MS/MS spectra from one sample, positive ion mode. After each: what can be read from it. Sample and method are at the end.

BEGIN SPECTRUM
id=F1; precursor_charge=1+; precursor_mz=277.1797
56.965 [4.5]
57.071 [39.7] = C4H9+
84.960 [6.4]
179.106 [23.0] = C11H15O2+ (C6H10O lost)
219.138 [4.2] = C14H19O2+ (C3H6O lost)
230.957 [4.7]
235.169 [96.9] = C15H23O2+ (C2H2O lost)
277.179 [100.0] = C17H25O3+ (precursor)
END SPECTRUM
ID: [M+H]+ of C17H24O3; a weak lead is (2,6-ditert-butyl-4-formylphenyl) acetate, CC(=O)Oc1c(C(C)(C)C)cc(C=O)cc1C(C)(C)C or something close to it. Retention time: 395 s.
Structure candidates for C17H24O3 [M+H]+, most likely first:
- (2,6-ditert-butyl-4-formylphenyl) acetate, CC(=O)Oc1c(C(C)(C)C)cc(C=O)cc1C(C)(C)C 38%
- (2,4-ditert-butyl-6-formylphenyl) acetate, CC(=O)Oc1c(C=O)cc(C(C)(C)C)cc1C(C)(C)C 5%
- (3,6-ditert-butyl-2-formylphenyl) acetate, CC(=O)Oc1c(C(C)(C)C)ccc(C(C)(C)C)c1C=O 3%
- CC(=O)OC=C1C=C(C(C)(C)C)C(=O)C(C(C)(C)C)=C1 3%
- something else 51%

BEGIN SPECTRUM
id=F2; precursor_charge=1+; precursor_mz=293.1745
57.071 [27.1] = C4H9+
83.050 [6.0] = C5H7O+
111.044 [21.1] = C6H7O2+ (C11H18O2 lost)
125.060 [5.9] = C7H9O2+ (C10H16O2 lost)
135.044 [4.3] = C8H7O2+ (C9H18O2 lost)
153.055 [15.1] = C8H9O3+ (C9H16O lost)
181.049 [24.9] = C9H9O4+ (C8H16 lost)
191.106 [10.4] = C12H15O2+ (C5H10O2 lost)
195.101 [10.8] = C11H15O3+ (C6H10O lost)
209.117 [33.0] = C12H17O3+ (C5H8O lost)
219.101 [5.3] = C13H15O3+ (C4H10O lost)
237.112 [100.0] = C13H17O4+ (C4H8 lost)
293.174 [24.7] = C17H25O4+ (precursor)
END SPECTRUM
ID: Likely formula C17H24O4 ([M+H]+, ion C17H25O4+). Retention time: 396 s.

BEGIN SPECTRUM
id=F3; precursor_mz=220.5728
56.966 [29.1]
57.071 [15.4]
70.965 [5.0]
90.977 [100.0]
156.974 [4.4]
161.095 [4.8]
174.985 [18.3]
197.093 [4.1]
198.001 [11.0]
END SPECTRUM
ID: Reads as inorganic or metal-containing ion. Retention time: 396 s.

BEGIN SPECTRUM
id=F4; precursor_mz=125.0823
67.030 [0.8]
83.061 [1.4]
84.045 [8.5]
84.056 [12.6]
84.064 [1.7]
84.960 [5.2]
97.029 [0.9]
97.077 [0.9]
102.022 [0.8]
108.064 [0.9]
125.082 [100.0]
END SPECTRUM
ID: Fragments with one fitting formula: 97.077 C5H9N2+, 84.045 C4H6NO+, 83.061 C4H7N2+, 67.030 C3H3N2+. Possible markers: 84.045 (glutamate or glutamine fragment). Retention time: 397 s.

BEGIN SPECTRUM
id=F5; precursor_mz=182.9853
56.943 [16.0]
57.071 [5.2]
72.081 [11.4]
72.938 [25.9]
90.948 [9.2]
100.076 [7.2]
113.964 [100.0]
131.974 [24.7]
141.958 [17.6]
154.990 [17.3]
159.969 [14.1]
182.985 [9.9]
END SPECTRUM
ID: Reads as inorganic or metal-containing ion. Retention time: 397 s.

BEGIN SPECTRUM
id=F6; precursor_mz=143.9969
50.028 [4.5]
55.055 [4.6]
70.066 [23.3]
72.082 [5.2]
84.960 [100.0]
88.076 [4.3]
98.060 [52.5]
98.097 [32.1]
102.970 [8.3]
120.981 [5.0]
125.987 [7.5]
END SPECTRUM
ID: No confident match or formula. Retention time: 397 s.

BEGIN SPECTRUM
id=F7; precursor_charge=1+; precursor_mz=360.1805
69.933 [14.2]
105.034 [90.6] = C7H5O+
163.075 [100.0] = C10H11O2+ (C10H15NO3 lost)
END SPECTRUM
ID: Tentatively Di(propylene glycol) dibenzoate, CC(COCC(C)OC(=O)c1ccccc1)OC(=O)c1ccccc1 (C20H22O5, [M+NH4]+). Retention time: 398 s.
Structure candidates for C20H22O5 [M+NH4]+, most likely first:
- Di(propylene glycol) dibenzoate, CC(COCC(C)OC(=O)c1ccccc1)OC(=O)c1ccccc1 61%
- 2-(2-benzoyloxypropoxy)propyl benzoate, CC(COC(=O)c1ccccc1)OCC(C)OC(=O)c1ccccc1 14%
- 2-(1-benzoyloxypropan-2-yloxy)propyl benzoate, CC(COC(=O)c1ccccc1)OC(C)COC(=O)c1ccccc1 6%
- 3-(3-benzoyloxypropoxy)propyl benzoate, O=C(OCCCOCCCOC(=O)c1ccccc1)c1ccccc1 4%
- something else 15%

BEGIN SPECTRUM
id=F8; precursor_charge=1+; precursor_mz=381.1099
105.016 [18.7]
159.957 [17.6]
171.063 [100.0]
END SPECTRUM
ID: Tentative composition C20H22KO5+. This ion alone may not settle the call. Retention time: 398 s.

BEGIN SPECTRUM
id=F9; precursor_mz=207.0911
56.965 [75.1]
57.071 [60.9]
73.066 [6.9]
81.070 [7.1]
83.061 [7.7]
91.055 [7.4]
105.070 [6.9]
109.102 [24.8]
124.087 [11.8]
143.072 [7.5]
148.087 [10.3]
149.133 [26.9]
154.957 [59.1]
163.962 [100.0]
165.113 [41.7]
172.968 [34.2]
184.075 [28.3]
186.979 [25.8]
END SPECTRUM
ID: Fragments with one fitting formula: 105.070 C8H9+, 91.055 C7H7+, 83.061 C4H7N2+, 81.070 C6H9+, 73.066 C4H9O+, 57.071 C4H9+. Retention time: 399 s.

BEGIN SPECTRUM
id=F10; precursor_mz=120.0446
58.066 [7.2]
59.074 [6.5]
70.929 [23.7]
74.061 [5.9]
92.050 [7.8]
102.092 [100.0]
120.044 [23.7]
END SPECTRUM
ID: Tentative composition C7H6NO+. This spectrum alone may not be enough to confirm it. Retention time: 399 s.

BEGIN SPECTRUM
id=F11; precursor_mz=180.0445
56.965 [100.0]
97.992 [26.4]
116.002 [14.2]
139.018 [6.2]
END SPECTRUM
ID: Likely calcium adduct ion: CaC6H10N3O+. Retention time: 402 s.

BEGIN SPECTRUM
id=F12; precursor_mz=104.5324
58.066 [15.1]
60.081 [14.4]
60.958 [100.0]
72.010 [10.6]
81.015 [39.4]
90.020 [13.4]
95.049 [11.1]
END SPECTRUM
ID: No annotation. Retention time: 405 s.

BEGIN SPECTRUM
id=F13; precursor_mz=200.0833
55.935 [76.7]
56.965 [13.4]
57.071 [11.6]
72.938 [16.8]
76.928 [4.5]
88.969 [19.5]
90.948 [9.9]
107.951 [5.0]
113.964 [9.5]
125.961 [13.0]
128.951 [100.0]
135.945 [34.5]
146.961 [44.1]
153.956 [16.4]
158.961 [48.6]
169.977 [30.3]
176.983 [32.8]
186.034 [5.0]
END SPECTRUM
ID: Reads as inorganic or metal-containing ion. Retention time: 410 s.

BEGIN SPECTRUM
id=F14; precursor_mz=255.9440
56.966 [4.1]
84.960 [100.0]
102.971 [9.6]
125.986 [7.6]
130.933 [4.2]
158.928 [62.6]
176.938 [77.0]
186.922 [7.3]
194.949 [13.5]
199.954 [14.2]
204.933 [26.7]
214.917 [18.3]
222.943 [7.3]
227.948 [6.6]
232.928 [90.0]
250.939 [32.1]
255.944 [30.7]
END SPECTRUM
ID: Reads as inorganic or metal-containing ion. Retention time: 412 s.

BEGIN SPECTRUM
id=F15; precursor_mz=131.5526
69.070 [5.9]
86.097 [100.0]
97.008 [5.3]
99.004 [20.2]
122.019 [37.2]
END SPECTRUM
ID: Unknown. Retention time: 412 s.

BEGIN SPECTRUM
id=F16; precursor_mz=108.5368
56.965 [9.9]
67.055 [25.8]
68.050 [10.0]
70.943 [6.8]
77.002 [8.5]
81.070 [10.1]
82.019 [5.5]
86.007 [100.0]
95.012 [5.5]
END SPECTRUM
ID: No annotation. Retention time: 415 s.

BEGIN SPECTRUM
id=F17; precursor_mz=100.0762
55.018 [3.2] = C3H3O+ (C2H7N lost)
55.055 [25.2] = C4H7+ (CH3NO lost)
56.050 [2.7] = C3H6N+ (C2H4O lost)
57.071 [12.1] = C4H9+ (HNCO lost)
58.066 [3.2] = C3H8N+ (C2H2O lost)
61.945 [1.8]
72.045 [3.1] = C3H6NO+ (C2H4 lost)
72.081 [8.5] = C4H10N+ (CO lost)
82.029 [7.7]
82.066 [2.7] = C5H8N+ (H2O lost)
83.013 [11.8]
83.024 [4.3]
83.050 [14.7] = C5H7O+ (NH3 lost)
83.086 [19.0]
100.076 [100.0] = C5H10NO+ (precursor)
END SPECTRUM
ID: Likely formula C5H9NO ([M+H]+, ion C5H10NO+). Retention time: 416 s.

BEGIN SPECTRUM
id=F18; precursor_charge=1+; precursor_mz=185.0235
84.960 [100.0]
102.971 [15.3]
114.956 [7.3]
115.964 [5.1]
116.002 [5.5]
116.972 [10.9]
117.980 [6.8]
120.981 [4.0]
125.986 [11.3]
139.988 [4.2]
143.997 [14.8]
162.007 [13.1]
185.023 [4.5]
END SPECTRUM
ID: Likely calcium adduct ion: CaC5H9N2O3+. Retention time: 417 s.

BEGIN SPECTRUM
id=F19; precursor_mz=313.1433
84.960 [4.5]
91.055 [100.0] = C7H7+
149.023 [36.4] = C8H5O3+ (C11H16O lost)
192.911 [4.5]
248.900 [4.7]
END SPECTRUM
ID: [M+H]+ of C19H20O4; probably Benzyl butyl phthalate, CCCCOC(=O)c1ccccc1C(=O)OCc1ccccc1 or a near isomer. Retention time: 418 s.
Structure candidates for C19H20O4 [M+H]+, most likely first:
- Benzyl butyl phthalate, CCCCOC(=O)c1ccccc1C(=O)OCc1ccccc1 85%
- something else 15%

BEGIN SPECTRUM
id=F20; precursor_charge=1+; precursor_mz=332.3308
58.066 [31.8] = C3H8N+
91.055 [92.4] = C7H7+
240.268 [23.4] = C16H34N+ (C7H8 lost)
332.331 [100.0] = C23H42N+ (precursor)
END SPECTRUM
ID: [M]+ of C23H42N; probably Benzyl-dimethyl-tetradecylammonium, CCCCCCCCCCCCCC[N+](C)(C)Cc1ccccc1 or a near isomer. Class: Benzene and substituted derivatives. Retention time: 418 s.
Structure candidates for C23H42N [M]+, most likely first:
- Benzyl-dimethyl-tetradecylammonium, CCCCCCCCCCCCCC[N+](C)(C)Cc1ccccc1 80%
- something else 20%

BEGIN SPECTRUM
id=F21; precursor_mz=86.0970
55.055 [2.1] = C4H7+ (CH5N lost)
58.066 [5.8] = C3H8N+ (C2H4 lost)
69.034 [11.2]
69.070 [25.2] = C5H9+ (NH3 lost)
86.097 [100.0] = C5H12N+ (precursor)
END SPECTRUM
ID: Likely formula C5H11N ([M+H]+, ion C5H12N+). Retention time: 421 s.
Structure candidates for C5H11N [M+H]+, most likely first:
- Piperidine, C1CCNCC1 20%
- 3-methylbutan-1-imine, CC(C)CC=N 10%
- 2-methylbutan-1-imine, CCC(C)C=N 4%
- something else 66%

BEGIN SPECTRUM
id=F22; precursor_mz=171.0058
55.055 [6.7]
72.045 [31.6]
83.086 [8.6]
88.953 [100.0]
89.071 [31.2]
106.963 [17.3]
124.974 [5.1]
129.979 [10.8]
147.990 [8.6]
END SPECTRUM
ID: Ion formula C8H4NaO3+; adduct and structure open. This ion alone may not settle the call. Much of the strong signal is not assigned to this ion. Retention time: 423 s.

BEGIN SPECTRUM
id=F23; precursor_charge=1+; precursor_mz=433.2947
89.060 [6.5]
131.085 [22.8] = C10H11+
173.132 [100.0] = C13H17+
185.132 [14.2] = C14H17+
255.210 [21.7] = C19H27+ (C7H14O5 lost)
327.231 [10.7] = C22H31O2+ (C4H10O3 lost)
END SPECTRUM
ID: Tentatively CC(C)c1ccc2c(c1)CCC1C(C)(C(=O)OCCOCCOCCO)CCCC21C (C26H40O5, [M+H]+). Retention time: 424 s.
Structure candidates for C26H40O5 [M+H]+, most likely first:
- CC(C)c1ccc2c(c1)CCC1C(C)(C(=O)OCCOCCOCCO)CCCC21C 69%
- something else 31%

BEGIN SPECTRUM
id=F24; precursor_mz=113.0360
68.050 [1.6]
69.034 [32.4]
70.029 [39.5] = C3H4NO+ (HNCO lost)
86.060 [4.5]
95.024 [4.2] = C4H3N2O+ (H2O lost)
95.061 [1.9]
96.008 [24.1] = C4H2NO2+ (NH3 lost)
113.035 [100.0] = C4H5N2O2+ (precursor)
END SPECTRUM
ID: Tentatively Uracil, O=c1cc[nH]c(=O)[nH]1 (C4H4N2O2, [M+H]+). Retention time: 424 s.
Structure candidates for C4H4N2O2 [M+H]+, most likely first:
- Uracil, O=c1cc[nH]c(=O)[nH]1 52%
- something else 48%

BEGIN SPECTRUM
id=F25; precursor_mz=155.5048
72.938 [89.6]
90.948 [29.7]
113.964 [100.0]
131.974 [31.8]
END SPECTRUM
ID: Reads as inorganic or metal-containing ion. Retention time: 424 s.

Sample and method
Acquired on: Q Exactive Plus
Sample metadata: state: OK; material: backyard soil; setting: city: Binger; extract: methanol/dichloromethane/ethyl acetate/acetonitrile 1:1:1:1; method: C18 reverse phase, positive mode, Q Exactive Plus
Data set: Universtiy of Oklahoma USA soils 2019
